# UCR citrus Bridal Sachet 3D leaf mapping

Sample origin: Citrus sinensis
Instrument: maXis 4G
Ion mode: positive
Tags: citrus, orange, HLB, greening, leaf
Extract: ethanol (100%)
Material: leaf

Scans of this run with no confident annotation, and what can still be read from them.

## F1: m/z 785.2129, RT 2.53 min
>50%: 317.0660 [C16H13O7+]
15-50%: 573.3122 / 623.1427 / 624.1708 / 785.2037 [C34H41O21+ (precursor)]
<15%: 97.0235 / 147.1312 / 158.9949 / 207.0426 / 292.9984 [C5H9O14+] / 318.0675 / 447.4496 / 502.3500 / 642.0137 / 664.3139 / 667.2004 / 736.3527 / 757.0919
What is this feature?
Best ion formula, uncertain: C34H41O21+.

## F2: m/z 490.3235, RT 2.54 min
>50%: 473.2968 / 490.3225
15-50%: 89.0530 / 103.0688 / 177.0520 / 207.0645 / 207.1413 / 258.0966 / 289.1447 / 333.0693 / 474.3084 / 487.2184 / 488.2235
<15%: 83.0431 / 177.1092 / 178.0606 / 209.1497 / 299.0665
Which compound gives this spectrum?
The ion is C21H48NO11+. This scan alone may not settle the call. Some main peaks are unassigned, so the spectrum may be mixed.

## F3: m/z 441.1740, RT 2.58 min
>50%: 441.1750 [C19H30NaO10+ (precursor)]
<15%: 89.0569 / 127.0386 [C6H7O3+] / 135.1155 / 189.0270 / 270.1115 / 287.0378 / 289.0491 [C9H14NaO9+] / 327.1450 [C16H23O7+] / 350.7364 / 355.1705 [C16H28NaO7+ loss of C3H2O3] / 366.0977 / 379.1638 / 391.6640 / 397.1838 [C18H30NaO8+ loss of CO2] / 398.1914 / 423.1614 [C19H28NaO9+ loss of H2O] / 438.6803
What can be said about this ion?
Best ion formula, uncertain: C19H30NaO10+.

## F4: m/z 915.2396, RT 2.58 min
>50%: 303.0502 [C15H11O7+]
15-50%: 127.0358 / 271.0834 / 304.0544
<15%: 145.0464 / 163.0575 / 250.9121 / 272.0855 / 289.0932 [C12H17O8+] / 307.1009 [C12H19O9+] / 345.0626 [C10H17O13+] / 433.1367 / 434.1467 / 451.1453 / 565.9631 / 677.9803 / 753.1863 [C33H37O20+] / 754.1852
What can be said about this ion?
Ion C39H47O25+, likely [M+H]+ of C39H46O25; structure open.

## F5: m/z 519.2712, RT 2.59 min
>50%: 519.2723 [C27H39N2O8+ (precursor)]
15-50%: 160.0727
<15%: 109.0226 / 120.0440 [C7H6NO+] / 121.0978 [C4H13N2O2+] / 131.9431 / 148.0719 / 161.0764 / 192.8844 / 301.2716 / 308.1704 [C13H26NO7+] / 326.1678 / 335.1002 / 340.0565 / 425.0447 / 434.0031 / 446.0995 / 501.2564 [C27H37N2O7+ loss of H2O]
Which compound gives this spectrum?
Ion C27H39N2O8+, likely [M+H]+ of C27H38N2O8; structure open. This scan alone may not settle the call.

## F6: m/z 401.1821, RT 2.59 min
>50%: 145.0483 [C6H9O4+] / 153.1281 [C10H17O+] / 261.1489 [C16H21O3+]
15-50%: 81.0647 / 85.0250 / 93.0649 / 109.0274 [C6H5O2+] / 127.0382 [C6H7O3+] / 135.1155 [C10H15+] / 137.1302 / 149.1307 [C11H17+] / 231.0469 [C9H11O7+] / 231.0679 / 317.1433 / 321.1739 / 322.1758 / 365.1567 [C19H25O7+ loss of 2 H2O] / 383.1714 [C19H27O8+ loss of H2O]
What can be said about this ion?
Best ion formula, uncertain: C19H29O9+.

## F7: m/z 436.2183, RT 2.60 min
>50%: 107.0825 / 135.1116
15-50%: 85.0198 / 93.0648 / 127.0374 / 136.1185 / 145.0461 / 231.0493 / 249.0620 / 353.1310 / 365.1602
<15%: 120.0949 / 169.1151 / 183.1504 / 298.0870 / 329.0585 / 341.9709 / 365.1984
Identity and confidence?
The ion is C19H34NO10+. This scan alone may not settle the call. Some main peaks are unassigned, so the spectrum may be mixed.

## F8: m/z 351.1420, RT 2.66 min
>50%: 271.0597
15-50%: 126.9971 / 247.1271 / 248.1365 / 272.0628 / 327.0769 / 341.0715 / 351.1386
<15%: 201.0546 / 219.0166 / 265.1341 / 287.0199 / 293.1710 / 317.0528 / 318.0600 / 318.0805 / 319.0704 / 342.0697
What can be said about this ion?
Best ion formula, uncertain: C16H24NaO7+. This scan alone may not settle the call.

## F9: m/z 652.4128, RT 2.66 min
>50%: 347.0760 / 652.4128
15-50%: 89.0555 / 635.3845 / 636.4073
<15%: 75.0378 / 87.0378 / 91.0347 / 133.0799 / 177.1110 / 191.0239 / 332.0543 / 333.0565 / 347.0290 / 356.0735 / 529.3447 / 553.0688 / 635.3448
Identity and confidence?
Best ion formula, uncertain: C28H62NO15+. This scan alone may not settle the call.

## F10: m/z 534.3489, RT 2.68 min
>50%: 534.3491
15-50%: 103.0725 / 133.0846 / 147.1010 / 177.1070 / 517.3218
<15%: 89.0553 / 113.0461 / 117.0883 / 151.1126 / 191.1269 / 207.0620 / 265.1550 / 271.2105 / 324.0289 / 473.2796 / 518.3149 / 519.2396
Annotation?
Best ion formula, uncertain: C23H52NO12+. This scan alone may not settle the call.

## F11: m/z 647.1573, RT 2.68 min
>50%: 647.1577 [C28H32NaO16+ (precursor)]
15-50%: 271.0594 [C15H11O5+] / 331.1011 / 339.0493
<15%: 151.0606 [C5H11O5+] / 175.0828 / 243.1152 / 247.1085 / 309.0064 / 317.0460 / 428.1529 / 490.1242 / 530.9733 / 566.0736 / 589.1423 / 600.6232 / 635.3757 / 644.0170
Annotation?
Best ion formula, uncertain: C28H32NaO16+.
Structure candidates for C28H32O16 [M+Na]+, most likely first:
  COc1cc(-c2oc3cc(OC4OC(COC5OC(C)C(O)C(O)C5O)C(O)C(O)C4O)cc(O)c3c(=O)c2O)ccc1O (9%)
  Isorhamnetin 3-O-neohesperidoside, COc1cc(-c2oc3cc(O)cc(O)c3c(=O)c2OC2OC(CO)C(O)C(O)C2OC2OC(C)C(O)C(O)C2O)ccc1O (5%)
  COc1ccc(-c2oc3cc(OC4OC(CO)C(O)C(O)C4OC4OC(C)C(O)C(O)C4O)cc(O)c3c(=O)c2O)cc1O (4%)
  7-O-Methylrutin, COc1cc(O)c2c(=O)c(OC3OC(COC4OC(C)C(O)C(O)C4O)C(O)C(O)C3O)c(-c3ccc(O)c(O)c3)oc2c1 (3%)
  Tamarixetin 3-robinobioside, COc1ccc(-c2oc3cc(O)cc(O)c3c(=O)c2OC2OC(COC3OC(C)C(O)C(O)C3O)C(O)C(O)C2O)cc1O (3%)
  something else (76%)

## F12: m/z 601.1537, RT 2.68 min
>50%: 601.1546 [C27H30NaO14+ (precursor)]
15-50%: 271.0568
<15%: 127.0353 [C4H8NaO3+] / 136.0709 / 149.0570 [C7H10NaO2+] / 255.1692 [C16H24NaO+] / 271.1334 [C17H19O3+] / 272.0575 / 293.0419 / 301.1585 / 380.0927 / 393.0960 / 394.0890 / 422.1058 / 464.9907 / 465.1646 / 498.1641 / 596.0488
Identity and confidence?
Best ion formula, uncertain: C27H30NaO14+.

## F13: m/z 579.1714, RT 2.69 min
>50%: 271.0595 [C15H11O5+] / 433.1136 [C21H21O10+]
15-50%: 272.0650 / 579.1673 [C27H31O14+ (precursor)]
<15%: 85.0260 / 311.1782 / 434.1190
What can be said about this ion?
[M+H]+ of C27H30O14; a weak lead is Isorhoifolin, CC1OC(OCC2OC(Oc3cc(O)c4c(=O)cc(-c5ccc(O)cc5)oc4c3)C(O)C(O)C2O)C(O)C(O)C1O or something close to it.
Structure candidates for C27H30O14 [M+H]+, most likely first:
  Isorhoifolin, CC1OC(OCC2OC(Oc3cc(O)c4c(=O)cc(-c5ccc(O)cc5)oc4c3)C(O)C(O)C2O)C(O)C(O)C1O (66%)
  something else (34%)

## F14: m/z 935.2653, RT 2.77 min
>50%: 303.0877 [C16H15O6+]
15-50%: 153.0151 / 359.0443 / 377.0578 / 395.0652 / 449.1506 / 630.1700 / 630.6733 / 667.1550 [C22H35O23+] / 685.1691 [C22H37O24+]
<15%: 177.0509 / 304.0867 / 341.0344 / 465.1391 / 476.1130 / 503.0893 / 631.1809 [C27H35O17+] / 649.1507
What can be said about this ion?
Best ion formula, uncertain: C39H51O26+. This scan alone may not settle the call.
Structure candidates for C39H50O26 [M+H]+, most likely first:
  CC1OC(OC2C(O)C(CO)OC(OCC3OC(Oc4c(-c5ccc(O)c(O)c5)oc5cc(O)cc(O)c5c4=O)C(O)C(O)C3O)C2O)C(O)C(OC2OC(CO)C(O)C(O)C2O)C1O (5%)
  Quercetin 3-sophorotrioside 7-rhamnoside, CC1OC(Oc2cc(O)c3c(=O)c(OC4OC(CO)C(O)C(O)C4OC4OC(CO)C(O)C(O)C4OC4OC(CO)C(O)C(O)C4O)c(-c4ccc(O)c(O)c4)oc3c2)C(O)C(O)C1O (4%)
  CC1OC(OCC2OC(OC3C(OC4C(Oc5c(-c6ccc(O)c(O)c6)oc6cc(O)cc(O)c6c5=O)OC(CO)C(O)C4O)OC(CO)C(O)C3O)C(O)C(O)C2O)C(O)C(O)C1O (3%)
  CC1OC(OCC2OC(Oc3c(-c4ccc(O)c(O)c4)oc4cc(O)cc(O)c4c3=O)C(OC3OC(CO)C(O)C(O)C3OC3OC(CO)C(O)C(O)C3O)C(O)C2O)C(O)C(O)C1O (3%)
  CC1OC(OCC2OC(Oc3c(-c4ccc(O)c(O)c4)oc4cc(OC5OC(CO)C(O)C(O)C5OC5OC(CO)C(O)C(O)C5O)cc(O)c4c3=O)C(O)C(O)C2O)C(O)C(O)C1O (3%)
  something else (82%)

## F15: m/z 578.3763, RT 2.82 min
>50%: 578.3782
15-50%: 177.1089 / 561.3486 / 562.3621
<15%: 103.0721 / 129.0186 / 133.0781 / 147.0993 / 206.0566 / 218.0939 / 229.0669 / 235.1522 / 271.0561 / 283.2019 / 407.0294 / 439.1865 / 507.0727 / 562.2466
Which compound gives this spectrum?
Best ion formula, uncertain: C25H56NO13+. This scan alone may not settle the call.

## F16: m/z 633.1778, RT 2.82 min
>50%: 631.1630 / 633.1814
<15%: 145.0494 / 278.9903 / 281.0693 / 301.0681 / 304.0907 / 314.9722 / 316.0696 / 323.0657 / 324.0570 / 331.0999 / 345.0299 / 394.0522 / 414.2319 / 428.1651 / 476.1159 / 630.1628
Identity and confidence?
Best ion formula, uncertain: C28H34NaO15+.

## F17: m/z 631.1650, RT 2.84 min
>50%: 631.1631 [C28H32NaO15+ (precursor)]
15-50%: 85.0247 [C2H6NaO2+] / 161.0934 [C9H14NaO+] / 206.1521 / 207.0623 [C9H12NaO4+] / 236.1169 / 290.0629 / 291.0278 / 301.0672 / 303.0878 [C16H15O6+] / 303.1152 / 339.0515 / 393.2347 / 449.1349 / 459.0508 / 476.1400 / 483.1163 / 608.6004
Identity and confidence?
[M+Na]+ of C28H32O15; a weak lead is Diosmin, COc1ccc(-c2cc(=O)c3c(O)cc(OC4OC(COC5OC(C)C(O)C(O)C5O)C(O)C(O)C4O)cc3o2)cc1O or something close to it. This scan alone may not settle the call.
Structure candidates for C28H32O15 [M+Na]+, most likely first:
  Diosmin, COc1ccc(-c2cc(=O)c3c(O)cc(OC4OC(COC5OC(C)C(O)C(O)C5O)C(O)C(O)C4O)cc3o2)cc1O (5%)
  4',5,7-trihydroxy-3-methoxyflavone-7-O-rutinoside, COc1c(-c2ccc(O)cc2)oc2cc(OC3OC(COC4OC(C)C(O)C(O)C4O)C(O)C(O)C3O)cc(O)c2c1=O (4%)
  COc1ccc(-c2cc(=O)c3c(O)cc(OC4OC(COC5OC(C)C(O)C(O)C5O)C(O)C(O)C4O)c(O)c3o2)cc1 (3%)
  COc1ccc(-c2cc(=O)c3c(O)cc(OC4OCC(O)(COC5OC(C)C(O)C(O)C5O)C(O)C4O)cc3o2)cc1O (3%)
  something else (85%)

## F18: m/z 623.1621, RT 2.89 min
>50%: 317.0656 [C16H13O7+]
<15%: 114.1201 / 147.0289 [C5H7O5+] / 179.1847 / 203.1167 / 219.1004 [C13H15O3+] / 246.0552 / 253.0637 / 271.1001 [C9H19O9+] / 302.0428 / 305.2483 / 318.0704 / 499.0574 / 511.0791 / 516.8575 / 546.1214 / 549.5354 / 620.2529
Identity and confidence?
Best ion formula, uncertain: C28H31O16+.

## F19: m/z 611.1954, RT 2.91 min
>50%: 301.0701 [C16H13O6+] / 303.0843 [C16H15O6+]
15-50%: 153.0143 / 177.0566 / 219.1002 [C13H15O3+] / 263.0527 [C13H11O6+] / 304.0894 / 449.1461 / 463.1239 [C22H23O11+]
<15%: 85.0253 / 115.0255 / 165.0131 / 237.1098 [C13H17O4+] / 258.0502 / 267.1406 [C11H23O7+] / 413.1212 [C22H21O8+] / 431.1307 [C22H23O9+] / 609.1760
Identity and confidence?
Likely Hesperidin, COc1ccc(C2CC(=O)c3c(O)cc(OC4OC(COC5OC(C)C(O)C(O)C5O)C(O)C(O)C4O)cc3O2)cc1O or a close isomer (C28H34O15, [M+H]+).
Structure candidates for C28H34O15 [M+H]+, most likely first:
  Hesperidin, COc1ccc(C2CC(=O)c3c(O)cc(OC4OC(COC5OC(C)C(O)C(O)C5O)C(O)C(O)C4O)cc3O2)cc1O (17%)
  Neohesperidin, COc1ccc(C2CC(=O)c3c(O)cc(OC4OC(CO)C(O)C(O)C4OC4OC(C)C(O)C(O)C4O)cc3O2)cc1O (11%)
  COc1ccc(C=CC(=O)c2c(O)cc(OC3OC(CO)C(O)C(O)C3OC3OC(C)C(O)C(O)C3O)cc2O)cc1O (5%)
  Clematin, COc1cc(C2CC(=O)c3c(O)cc(OC4OC(COC5OC(C)C(O)C(O)C5O)C(O)C(O)C4O)cc3O2)ccc1O (4%)
  COc1cc(C2CC(=O)c3c(O)cc(OC4OC(CO)C(O)C(O)C4OC4OC(C)C(O)C(O)C4O)cc3O2)ccc1O (3%)
  something else (60%)

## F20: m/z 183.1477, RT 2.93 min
>50%: 156.1370 [C9H18NO+ loss of HCN] / 183.1480 [C10H19N2O+ (precursor)]
15-50%: 85.0595 / 141.9566 / 159.9682
<15%: 97.9559 / 118.9398 / 157.1418 / 162.0045
Annotation?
Ion C10H19N2O+, likely [M+H]+ of C10H18N2O; structure open. This scan alone may not settle the call.

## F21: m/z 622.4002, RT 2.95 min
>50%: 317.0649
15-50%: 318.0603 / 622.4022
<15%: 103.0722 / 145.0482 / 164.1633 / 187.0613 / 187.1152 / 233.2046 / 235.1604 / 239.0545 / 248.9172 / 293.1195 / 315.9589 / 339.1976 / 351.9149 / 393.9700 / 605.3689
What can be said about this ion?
Best ion formula, uncertain: C27H60NO14+. This scan alone may not settle the call.

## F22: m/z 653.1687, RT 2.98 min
>50%: 347.0759 [C17H15O8+]
15-50%: 332.0507 / 348.0728
<15%: 97.0259 / 99.0403 / 109.0289 [C6H5O2+] / 179.0472 [C13H7O+] / 233.0529 / 240.0793 / 254.0874 / 289.0361 / 300.9906 / 307.1305 [C20H19O3+] / 331.1016 [C14H19O9+] / 346.1061 / 349.0735 [C13H17O11+] / 522.1375 / 648.7781
What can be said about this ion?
Best ion formula, uncertain: C29H33O17+.

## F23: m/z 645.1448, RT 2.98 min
>50%: 645.1408 [C28H30NaO16+ (precursor)]
15-50%: 173.0927 [C10H14NaO+] / 175.0369 / 207.0631 / 208.0716 / 329.0869 [C14H17O9+] / 338.0415
<15%: 176.0588 / 207.0988 / 239.9361 / 263.0787 / 283.0562 [C14H12NaO5+] / 318.0688 / 370.1225 / 407.0312 / 413.8403 / 444.0192 / 524.0682
What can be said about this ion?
The ion is C28H30NaO16+. This scan alone may not settle the call.

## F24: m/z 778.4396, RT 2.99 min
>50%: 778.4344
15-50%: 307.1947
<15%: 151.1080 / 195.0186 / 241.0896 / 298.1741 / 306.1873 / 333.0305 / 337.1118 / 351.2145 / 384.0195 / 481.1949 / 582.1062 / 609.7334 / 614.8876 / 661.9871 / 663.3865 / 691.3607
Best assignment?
Best ion formula, uncertain: C32H69NNaO18+. This ion alone may not settle the call.

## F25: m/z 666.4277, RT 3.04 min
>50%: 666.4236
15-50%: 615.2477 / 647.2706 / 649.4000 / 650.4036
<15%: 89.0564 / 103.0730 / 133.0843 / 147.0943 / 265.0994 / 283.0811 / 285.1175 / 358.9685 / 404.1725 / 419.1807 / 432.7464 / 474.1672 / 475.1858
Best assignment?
Best ion formula, uncertain: C29H64NO15+. This scan alone may not settle the call.
